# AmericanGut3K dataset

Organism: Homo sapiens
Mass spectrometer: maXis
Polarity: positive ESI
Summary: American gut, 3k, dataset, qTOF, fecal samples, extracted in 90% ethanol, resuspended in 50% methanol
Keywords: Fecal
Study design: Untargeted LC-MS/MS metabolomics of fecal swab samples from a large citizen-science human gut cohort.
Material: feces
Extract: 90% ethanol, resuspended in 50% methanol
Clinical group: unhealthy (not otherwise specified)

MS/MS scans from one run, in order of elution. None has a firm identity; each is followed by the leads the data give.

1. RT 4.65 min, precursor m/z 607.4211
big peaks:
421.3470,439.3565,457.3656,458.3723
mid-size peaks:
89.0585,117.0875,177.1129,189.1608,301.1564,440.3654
Ion formula probably C35H59O8+.

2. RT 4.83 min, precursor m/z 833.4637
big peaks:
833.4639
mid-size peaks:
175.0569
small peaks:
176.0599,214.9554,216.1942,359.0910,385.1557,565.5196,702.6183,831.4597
Ion formula probably C43H70NaO14+.

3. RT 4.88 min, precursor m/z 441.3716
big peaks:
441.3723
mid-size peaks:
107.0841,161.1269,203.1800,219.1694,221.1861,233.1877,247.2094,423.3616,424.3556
The ion is C30H49O2+.

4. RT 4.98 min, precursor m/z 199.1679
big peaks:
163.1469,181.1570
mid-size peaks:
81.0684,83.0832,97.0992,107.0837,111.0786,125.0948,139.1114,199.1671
The ion is C12H23O2+. A better scan would help confirm this.

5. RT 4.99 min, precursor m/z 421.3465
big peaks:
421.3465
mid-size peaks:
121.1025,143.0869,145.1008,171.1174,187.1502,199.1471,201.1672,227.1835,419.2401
The ion is C30H45O+.

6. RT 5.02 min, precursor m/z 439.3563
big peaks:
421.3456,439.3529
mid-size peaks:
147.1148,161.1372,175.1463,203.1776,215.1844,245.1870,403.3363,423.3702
The ion is C30H47O2+. A better scan would help confirm this. Some main peaks are unassigned, so the spectrum may be mixed.

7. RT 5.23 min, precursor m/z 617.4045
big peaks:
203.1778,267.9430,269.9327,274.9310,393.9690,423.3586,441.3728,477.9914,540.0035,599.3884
Ion formula probably C36H57O8+. Some main peaks are unassigned, so the spectrum may be mixed.

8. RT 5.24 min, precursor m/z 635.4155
big peaks:
423.3618 [C30H47O+],441.3730 [C30H49O2+],442.3750
mid-size peaks:
141.0165,159.0273,163.1450,203.1774,424.3715 [C30H48O+•],599.3922 [C36H55O7+ (2 H2O lost)],600.3969
Likely formula C36H58O9 ([M+H]+, ion C36H59O9+). Confidence 0.74.

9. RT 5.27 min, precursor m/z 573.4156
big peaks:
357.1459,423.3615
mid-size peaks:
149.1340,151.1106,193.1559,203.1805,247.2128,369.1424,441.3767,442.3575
Ion formula probably C35H57O6+.

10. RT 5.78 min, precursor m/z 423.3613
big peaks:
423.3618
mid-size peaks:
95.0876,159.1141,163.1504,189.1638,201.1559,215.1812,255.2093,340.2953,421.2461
Ion formula probably C30H47O+.

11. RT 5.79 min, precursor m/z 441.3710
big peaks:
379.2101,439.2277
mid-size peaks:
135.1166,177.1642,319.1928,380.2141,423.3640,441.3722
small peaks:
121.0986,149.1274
Ion formula probably C30H49O2+. A better scan would help confirm this. Some main peaks are unassigned, so the spectrum may be mixed.

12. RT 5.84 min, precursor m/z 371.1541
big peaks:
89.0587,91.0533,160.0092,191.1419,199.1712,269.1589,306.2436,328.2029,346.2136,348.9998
By mass alone: 91.0533 C7H7+, 89.0587 C4H9O2+. Formula: undetermined. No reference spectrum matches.

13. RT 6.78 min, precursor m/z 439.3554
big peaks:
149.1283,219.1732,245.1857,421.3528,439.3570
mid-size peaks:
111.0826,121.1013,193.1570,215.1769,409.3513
The ion is C30H47O2+. A better scan would help confirm this. Some main peaks are unassigned, so the spectrum may be mixed.

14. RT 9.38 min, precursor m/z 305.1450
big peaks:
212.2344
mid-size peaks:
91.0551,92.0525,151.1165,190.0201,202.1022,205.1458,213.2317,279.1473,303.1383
Ion formula probably C14H22N2NaO4+. A better scan would help confirm this.

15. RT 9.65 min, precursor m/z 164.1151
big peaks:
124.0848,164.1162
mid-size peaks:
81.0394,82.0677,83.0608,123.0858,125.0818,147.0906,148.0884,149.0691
By mass alone: 83.0608 C4H7N2+. Formula: undetermined. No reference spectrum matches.
